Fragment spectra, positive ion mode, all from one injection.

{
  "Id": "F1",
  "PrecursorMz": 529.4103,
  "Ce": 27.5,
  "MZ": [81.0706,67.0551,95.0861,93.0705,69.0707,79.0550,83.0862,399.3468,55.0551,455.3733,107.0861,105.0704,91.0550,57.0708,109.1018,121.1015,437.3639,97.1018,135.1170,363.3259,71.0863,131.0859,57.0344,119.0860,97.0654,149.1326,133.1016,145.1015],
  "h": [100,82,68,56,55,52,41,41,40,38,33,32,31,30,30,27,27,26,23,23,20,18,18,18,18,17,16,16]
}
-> Tentative composition C30H57O7+. Estimated probability 0.65.
Assigned peaks: 55.0551 C4H7+; 57.0344 C3H5O+; 57.0708 C4H9+; 67.0551 C5H7+; 69.0707 C5H9+; 71.0863 C5H11+; 79.0550 C6H7+; 81.0706 C6H9+; 83.0862 C6H11+; 91.0550 C7H7+; 93.0705 C7H9+; 95.0861 C7H11+; 97.0654 C6H9O+; 97.1018 C7H13+; 105.0704 C8H9+; 107.0861 C8H11+; 109.1018 C8H13+; 119.0860 C9H11+; 121.1015 C9H13+; 131.0859 C10H11+; 133.1016 C10H13+; 135.1170 C10H15+; 145.1015 C11H13+; 149.1326 C11H17+; 363.3259 C24H43O2+; 437.3639 C27H49O4+ loss of C3H8O3; 455.3733 C27H51O5+ loss of C3H6O2

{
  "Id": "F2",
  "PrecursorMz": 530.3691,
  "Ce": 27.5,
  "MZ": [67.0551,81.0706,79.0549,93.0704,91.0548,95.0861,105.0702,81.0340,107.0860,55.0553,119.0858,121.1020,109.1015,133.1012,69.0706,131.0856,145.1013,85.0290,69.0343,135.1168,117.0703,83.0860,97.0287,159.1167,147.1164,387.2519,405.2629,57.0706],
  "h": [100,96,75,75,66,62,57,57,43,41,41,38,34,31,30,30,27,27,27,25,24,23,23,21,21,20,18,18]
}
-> Likely formula C28H48O8 ([M+NH4]+, ion C28H52NO8+). Estimated probability 0.76.
Assigned peaks: 55.0553 C4H7+; 57.0706 C4H9+; 67.0551 C5H7+; 69.0343 C4H5O+; 69.0706 C5H9+; 79.0549 C6H7+; 81.0340 C5H5O+; 81.0706 C6H9+; 83.0860 C6H11+; 85.0290 C4H5O2+; 91.0548 C7H7+; 93.0704 C7H9+; 95.0861 C7H11+; 97.0287 C5H5O2+; 105.0702 C8H9+; 107.0860 C8H11+; 109.1015 C8H13+; 117.0703 C9H9+; 119.0858 C9H11+; 121.1020 C9H13+; 131.0856 C10H11+; 133.1012 C10H13+; 135.1168 C10H15+; 145.1013 C11H13+; 147.1164 C11H15+; 159.1167 C12H15+

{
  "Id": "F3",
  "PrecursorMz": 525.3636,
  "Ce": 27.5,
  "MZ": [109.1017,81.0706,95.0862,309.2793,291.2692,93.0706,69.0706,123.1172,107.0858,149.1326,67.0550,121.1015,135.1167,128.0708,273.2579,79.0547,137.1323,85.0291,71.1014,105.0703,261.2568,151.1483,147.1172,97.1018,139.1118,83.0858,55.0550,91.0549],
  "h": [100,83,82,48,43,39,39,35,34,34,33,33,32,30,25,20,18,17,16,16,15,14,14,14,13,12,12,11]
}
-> Fragments with one fitting formula: 151.1483 C11H19+, 149.1326 C11H17+, 147.1172 C11H15+, 139.1118 C9H15O+, 135.1167 C10H15+, 128.0708 C6H10NO2+, 123.1172 C9H15+, 121.1015 C9H13+, 109.1017 C8H13+, 107.0858 C8H11+, 105.0703 C8H9+, 97.1018 C7H13+, 95.0862 C7H11+, 93.0706 C7H9+, 91.0549 C7H7+, 85.0291 C4H5O2+, 83.0858 C6H11+, 79.0547 C6H7+.

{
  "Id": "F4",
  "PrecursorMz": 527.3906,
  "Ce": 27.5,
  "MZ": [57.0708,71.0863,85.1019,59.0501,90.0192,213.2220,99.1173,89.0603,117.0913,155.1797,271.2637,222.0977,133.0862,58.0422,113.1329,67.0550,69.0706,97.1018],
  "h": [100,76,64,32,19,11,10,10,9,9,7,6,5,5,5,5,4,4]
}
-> Fragments with one fitting formula: 155.1797 C11H23+, 133.0862 C6H13O3+, 117.0913 C6H13O2+, 99.1173 C7H15+, 89.0603 C4H9O2+, 85.1019 C6H13+.

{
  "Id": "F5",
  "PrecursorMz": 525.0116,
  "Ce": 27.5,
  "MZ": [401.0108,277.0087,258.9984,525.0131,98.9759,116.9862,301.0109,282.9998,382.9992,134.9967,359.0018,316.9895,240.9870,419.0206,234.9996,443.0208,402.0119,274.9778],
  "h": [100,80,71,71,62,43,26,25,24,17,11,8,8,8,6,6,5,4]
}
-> No confident match or formula.

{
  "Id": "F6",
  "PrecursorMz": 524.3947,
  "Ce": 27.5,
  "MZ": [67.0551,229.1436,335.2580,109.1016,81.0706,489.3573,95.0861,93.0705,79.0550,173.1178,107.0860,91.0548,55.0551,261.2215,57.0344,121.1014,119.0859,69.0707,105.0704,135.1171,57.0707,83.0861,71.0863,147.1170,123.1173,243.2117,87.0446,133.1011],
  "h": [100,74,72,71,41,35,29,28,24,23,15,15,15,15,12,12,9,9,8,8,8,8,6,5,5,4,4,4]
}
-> Tentative composition C30H54NO6+.
Assigned peaks: 55.0551 C4H7+; 57.0344 C3H5O+; 57.0707 C4H9+; 67.0551 C5H7+; 69.0707 C5H9+; 71.0863 C5H11+; 79.0550 C6H7+; 81.0706 C6H9+; 83.0861 C6H11+; 87.0446 C4H7O2+; 91.0548 C7H7+; 93.0705 C7H9+; 95.0861 C7H11+; 105.0704 C8H9+; 107.0860 C8H11+; 109.1016 C8H13+; 119.0859 C9H11+; 121.1014 C9H13+; 123.1173 C9H15+; 133.1011 C10H13+; 135.1171 C10H15+; 147.1170 C11H15+; 173.1178 C9H17O3+; 229.1436 C12H21O4+; 243.2117 C18H27+; 261.2215 C18H29O+; 335.2580 C21H35O3+

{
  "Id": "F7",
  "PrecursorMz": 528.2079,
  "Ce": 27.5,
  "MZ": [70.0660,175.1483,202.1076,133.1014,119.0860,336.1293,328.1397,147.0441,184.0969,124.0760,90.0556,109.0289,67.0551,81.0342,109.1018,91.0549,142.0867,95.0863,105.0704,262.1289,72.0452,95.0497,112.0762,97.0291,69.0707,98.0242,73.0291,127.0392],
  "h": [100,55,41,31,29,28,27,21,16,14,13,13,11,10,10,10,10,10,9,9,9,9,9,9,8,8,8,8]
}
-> Tentative composition C24H34NO12+. Estimated probability 0.83.
Assigned peaks: 67.0551 C5H7+; 69.0707 C5H9+; 70.0660 C4H8N+; 72.0452 C3H6NO+; 73.0291 C3H5O2+; 81.0342 C5H5O+; 90.0556 C3H8NO2+; 91.0549 C7H7+; 95.0497 C6H7O+; 95.0863 C7H11+; 97.0291 C5H5O2+; 98.0242 C4H4NO2+; 105.0704 C8H9+; 109.0289 C6H5O2+; 109.1018 C8H13+; 112.0762 C6H10NO+; 119.0860 C9H11+; 124.0760 C7H10NO+; 127.0392 C6H7O3+; 133.1014 C10H13+; 142.0867 C7H12NO2+; 147.0441 C9H7O2+; 175.1483 C13H19+; 184.0969 C9H14NO3+; 202.1076 C9H16NO4+; 262.1289 C11H20NO6+; 328.1397 C15H22NO7+; 336.1293 C13H22NO9+

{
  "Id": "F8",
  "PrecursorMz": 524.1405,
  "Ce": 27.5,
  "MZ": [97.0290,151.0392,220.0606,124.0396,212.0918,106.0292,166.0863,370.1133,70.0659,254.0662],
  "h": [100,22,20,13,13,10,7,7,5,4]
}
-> Likely formula C23H25NO13 ([M+H]+, ion C23H26NO13+). Estimated probability 0.83.
Assigned peaks: 70.0659 C4H8N+; 97.0290 C5H5O2+; 106.0292 C6H4NO+; 124.0396 C6H6NO2+; 151.0392 C8H7O3+; 166.0863 C9H12NO2+; 212.0918 C10H14NO4+; 220.0606 C11H10NO4+; 254.0662 C11H12NO6+; 370.1133 C16H20NO9+
Structure candidates for C23H25NO13 [M+H]+, most likely first: O=C(OCC1(O)COC(OC2C(Oc3ccc(O)c(C(=O)O)c3)OCC(O)C2O)C1O)c1cccnc1 (in silico): 0.17; none of these: 0.83

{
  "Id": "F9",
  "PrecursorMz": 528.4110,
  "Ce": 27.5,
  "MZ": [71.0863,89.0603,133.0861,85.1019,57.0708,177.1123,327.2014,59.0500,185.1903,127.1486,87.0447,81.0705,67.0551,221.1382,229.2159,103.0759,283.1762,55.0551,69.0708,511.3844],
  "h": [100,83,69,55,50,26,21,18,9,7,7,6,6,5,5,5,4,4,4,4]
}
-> Tentatively CCCCCCCCCCOCCOCCOCCOCCOCCOCCOCCOCCO or a related isomer (C26H54O9, [M+NH4]+). Class: Organooxygen compounds. Estimated probability 0.68.
Assigned peaks: 55.0551 C4H7+; 57.0708 C4H9+; 59.0500 C3H7O+; 67.0551 C5H7+; 69.0708 C5H9+; 71.0863 C5H11+; 81.0705 C6H9+; 85.1019 C6H13+; 87.0447 C4H7O2+; 89.0603 C4H9O2+; 103.0759 C5H11O2+; 127.1486 C9H19+; 133.0861 C6H13O3+; 177.1123 C8H17O4+; 185.1903 C12H25O+; 221.1382 C10H21O5+; 229.2159 C14H29O2+; 283.1762 C12H27O7+; 327.2014 C14H31O8+; 511.3844 C26H55O9+ loss of NH3
Structure candidates for C26H54O9 [M+NH4]+, most likely first: CCCCCCCCCCOCCOCCOCCOCCOCCOCCOCCOCCO: 0.68; none of these: 0.32

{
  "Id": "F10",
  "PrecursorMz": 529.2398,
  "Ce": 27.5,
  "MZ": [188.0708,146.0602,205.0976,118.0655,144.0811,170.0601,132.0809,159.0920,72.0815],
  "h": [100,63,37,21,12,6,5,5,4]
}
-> Candidate ion formulas, none certain: C24H37N2O11+ 0.28. Fragments with one fitting formula: 144.0811 C10H10N+, 132.0809 C9H10N+, 118.0655 C8H8N+.

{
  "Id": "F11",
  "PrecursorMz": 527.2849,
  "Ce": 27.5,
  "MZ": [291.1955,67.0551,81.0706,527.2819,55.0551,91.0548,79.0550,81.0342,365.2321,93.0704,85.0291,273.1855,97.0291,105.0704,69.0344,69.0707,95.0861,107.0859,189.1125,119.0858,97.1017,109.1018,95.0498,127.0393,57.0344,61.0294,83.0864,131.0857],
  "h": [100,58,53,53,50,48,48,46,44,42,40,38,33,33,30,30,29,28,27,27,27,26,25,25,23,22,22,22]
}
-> Precursor loses C6H10O5 to 365.2321. Fragments with one fitting formula: 131.0857 C10H11+, 127.0393 C6H7O3+, 119.0858 C9H11+, 109.1018 C8H13+, 107.0859 C8H11+, 105.0704 C8H9+, 97.1017 C7H13+, 97.0291 C5H5O2+, 95.0861 C7H11+, 95.0498 C6H7O+, 93.0704 C7H9+, 91.0548 C7H7+, 85.0291 C4H5O2+. Commonly read as 91.0548 (benzyl or tropylium), though other structures fit.

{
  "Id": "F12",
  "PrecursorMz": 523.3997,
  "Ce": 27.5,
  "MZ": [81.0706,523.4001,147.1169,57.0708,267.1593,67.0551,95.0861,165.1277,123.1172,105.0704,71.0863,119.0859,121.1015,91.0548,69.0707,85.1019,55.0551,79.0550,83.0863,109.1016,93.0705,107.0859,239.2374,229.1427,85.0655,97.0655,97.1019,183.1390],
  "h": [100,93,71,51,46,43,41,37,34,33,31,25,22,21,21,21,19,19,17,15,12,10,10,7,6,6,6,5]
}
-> Fragments with one fitting formula: 165.1277 C11H17O+, 147.1169 C11H15+, 123.1172 C9H15+, 121.1015 C9H13+, 119.0859 C9H11+, 109.1016 C8H13+, 107.0859 C8H11+, 105.0704 C8H9+, 97.0655 C6H9O+, 95.0861 C7H11+, 93.0705 C7H9+, 91.0548 C7H7+. Commonly read as 91.0548 (benzyl or tropylium), though other structures fit.

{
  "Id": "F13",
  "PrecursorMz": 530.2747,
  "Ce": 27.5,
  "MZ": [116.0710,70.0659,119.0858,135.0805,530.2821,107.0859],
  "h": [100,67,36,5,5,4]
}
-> Fragments with one fitting formula: 135.0805 C9H11O+, 119.0858 C9H11+, 116.0710 C5H10NO2+.

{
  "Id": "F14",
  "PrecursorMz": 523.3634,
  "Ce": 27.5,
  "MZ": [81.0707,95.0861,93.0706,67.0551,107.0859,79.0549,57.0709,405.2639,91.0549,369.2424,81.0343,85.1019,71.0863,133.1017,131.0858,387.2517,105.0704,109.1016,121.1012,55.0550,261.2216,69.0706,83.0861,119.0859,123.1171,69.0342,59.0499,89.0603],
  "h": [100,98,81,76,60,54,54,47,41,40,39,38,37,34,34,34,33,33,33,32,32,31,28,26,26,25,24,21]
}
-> Fragments with one fitting formula: 133.1017 C10H13+, 131.0858 C10H11+, 123.1171 C9H15+, 121.1012 C9H13+, 119.0859 C9H11+, 109.1016 C8H13+, 107.0859 C8H11+, 105.0704 C8H9+, 95.0861 C7H11+, 93.0706 C7H9+, 91.0549 C7H7+, 89.0603 C4H9O2+, 83.0861 C6H11+. Commonly read as 91.0549 (benzyl or tropylium), 89.0603 (polyethylene glycol unit), though other structures fit.

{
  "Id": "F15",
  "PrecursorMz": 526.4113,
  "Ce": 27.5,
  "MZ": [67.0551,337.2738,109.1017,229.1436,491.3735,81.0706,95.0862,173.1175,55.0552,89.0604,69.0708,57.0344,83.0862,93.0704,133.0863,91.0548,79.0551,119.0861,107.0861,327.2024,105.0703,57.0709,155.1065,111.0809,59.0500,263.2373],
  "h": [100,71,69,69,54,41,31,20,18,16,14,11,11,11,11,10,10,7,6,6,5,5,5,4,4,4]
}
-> Tentative composition C30H56NO6+.
Assigned peaks: 55.0552 C4H7+; 57.0344 C3H5O+; 57.0709 C4H9+; 59.0500 C3H7O+; 67.0551 C5H7+; 69.0708 C5H9+; 79.0551 C6H7+; 81.0706 C6H9+; 83.0862 C6H11+; 91.0548 C7H7+; 93.0704 C7H9+; 95.0862 C7H11+; 105.0703 C8H9+; 107.0861 C8H11+; 109.1017 C8H13+; 111.0809 C7H11O+; 119.0861 C9H11+; 155.1065 C9H15O2+; 173.1175 C9H17O3+; 229.1436 C12H21O4+; 263.2373 C18H31O+; 337.2738 C21H37O3+; 491.3735 C30H51O5+ loss of H2O + NH3

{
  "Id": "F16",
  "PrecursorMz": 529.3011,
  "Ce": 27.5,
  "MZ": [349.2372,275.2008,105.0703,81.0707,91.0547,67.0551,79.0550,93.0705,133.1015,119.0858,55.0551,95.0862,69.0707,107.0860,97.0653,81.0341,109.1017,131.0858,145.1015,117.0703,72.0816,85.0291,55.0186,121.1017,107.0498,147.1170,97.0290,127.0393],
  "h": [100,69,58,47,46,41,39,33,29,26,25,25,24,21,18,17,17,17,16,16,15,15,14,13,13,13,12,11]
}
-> Likely formula C27H44O10 ([M+H]+, ion C27H45O10+). Estimated probability 0.80.
Assigned peaks: 55.0186 C3H3O+; 55.0551 C4H7+; 67.0551 C5H7+; 69.0707 C5H9+; 79.0550 C6H7+; 81.0341 C5H5O+; 81.0707 C6H9+; 85.0291 C4H5O2+; 91.0547 C7H7+; 93.0705 C7H9+; 95.0862 C7H11+; 97.0290 C5H5O2+; 97.0653 C6H9O+; 105.0703 C8H9+; 107.0498 C7H7O+; 107.0860 C8H11+; 109.1017 C8H13+; 117.0703 C9H9+; 119.0858 C9H11+; 121.1017 C9H13+; 127.0393 C6H7O3+; 131.0858 C10H11+; 133.1015 C10H13+; 145.1015 C11H13+; 147.1170 C11H15+; 275.2008 C18H27O2+

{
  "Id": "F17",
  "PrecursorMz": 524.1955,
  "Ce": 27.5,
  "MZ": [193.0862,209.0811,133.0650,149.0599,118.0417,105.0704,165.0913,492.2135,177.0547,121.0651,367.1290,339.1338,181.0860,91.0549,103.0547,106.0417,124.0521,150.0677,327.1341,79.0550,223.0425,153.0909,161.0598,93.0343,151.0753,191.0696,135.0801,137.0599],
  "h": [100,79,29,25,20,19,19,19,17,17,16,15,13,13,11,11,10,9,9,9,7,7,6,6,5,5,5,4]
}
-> Tentative composition C25H34NO9S+. Estimated probability 0.63.
Assigned peaks: 79.0550 C6H7+; 91.0549 C7H7+; 93.0343 C6H5O+; 103.0547 C8H7+; 105.0704 C8H9+; 106.0417 C7H6O+•; 118.0417 C8H6O+•; 121.0651 C8H9O+; 124.0521 C7H8O2+•; 133.0650 C9H9O+; 135.0801 C9H11O+; 137.0599 C8H9O2+; 149.0599 C9H9O2+; 151.0753 C9H11O2+; 153.0909 C9H13O2+; 161.0598 C10H9O2+; 165.0913 C10H13O2+; 177.0547 C10H9O3+; 181.0860 C10H13O3+; 193.0862 C11H13O3+; 209.0811 C11H13O4+; 223.0425 C11H11O3S+

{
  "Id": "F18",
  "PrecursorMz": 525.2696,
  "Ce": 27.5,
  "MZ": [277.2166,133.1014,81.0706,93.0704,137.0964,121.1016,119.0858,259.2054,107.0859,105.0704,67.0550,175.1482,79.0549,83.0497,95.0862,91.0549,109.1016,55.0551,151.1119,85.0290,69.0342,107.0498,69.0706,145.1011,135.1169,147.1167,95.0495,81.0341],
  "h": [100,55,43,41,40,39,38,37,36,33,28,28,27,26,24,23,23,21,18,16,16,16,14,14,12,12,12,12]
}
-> Tentative composition C27H41O10+. Estimated probability 0.81.
Assigned peaks: 55.0551 C4H7+; 67.0550 C5H7+; 69.0342 C4H5O+; 69.0706 C5H9+; 79.0549 C6H7+; 81.0341 C5H5O+; 81.0706 C6H9+; 83.0497 C5H7O+; 85.0290 C4H5O2+; 91.0549 C7H7+; 93.0704 C7H9+; 95.0495 C6H7O+; 95.0862 C7H11+; 105.0704 C8H9+; 107.0498 C7H7O+; 107.0859 C8H11+; 109.1016 C8H13+; 119.0858 C9H11+; 121.1016 C9H13+; 133.1014 C10H13+; 135.1169 C10H15+; 137.0964 C9H13O+; 145.1011 C11H13+; 147.1167 C11H15+; 151.1119 C10H15O+; 175.1482 C13H19+; 259.2054 C18H27O+; 277.2166 C18H29O2+

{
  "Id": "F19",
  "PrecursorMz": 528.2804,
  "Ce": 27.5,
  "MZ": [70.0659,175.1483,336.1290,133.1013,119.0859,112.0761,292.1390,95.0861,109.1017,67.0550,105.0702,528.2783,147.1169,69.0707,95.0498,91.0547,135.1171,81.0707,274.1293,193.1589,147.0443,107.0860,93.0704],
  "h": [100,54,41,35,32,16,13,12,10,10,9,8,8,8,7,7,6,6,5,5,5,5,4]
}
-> Tentative composition C26H42NO10+. Estimated probability 0.76.
Assigned peaks: 67.0550 C5H7+; 69.0707 C5H9+; 70.0659 C4H8N+; 81.0707 C6H9+; 91.0547 C7H7+; 93.0704 C7H9+; 95.0498 C6H7O+; 95.0861 C7H11+; 105.0702 C8H9+; 107.0860 C8H11+; 109.1017 C8H13+; 112.0761 C6H10NO+; 119.0859 C9H11+; 133.1013 C10H13+; 135.1171 C10H15+; 147.0443 C9H7O2+; 147.1169 C11H15+; 175.1483 C13H19+; 193.1589 C13H21O+; 274.1293 C12H20NO6+; 292.1390 C12H22NO7+; 336.1290 C13H22NO9+; 528.2783 C26H42NO10+ precursor

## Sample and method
Source given for the study: Pterocarpus macrocarpus
Instrument: Q Exactive
Dataset: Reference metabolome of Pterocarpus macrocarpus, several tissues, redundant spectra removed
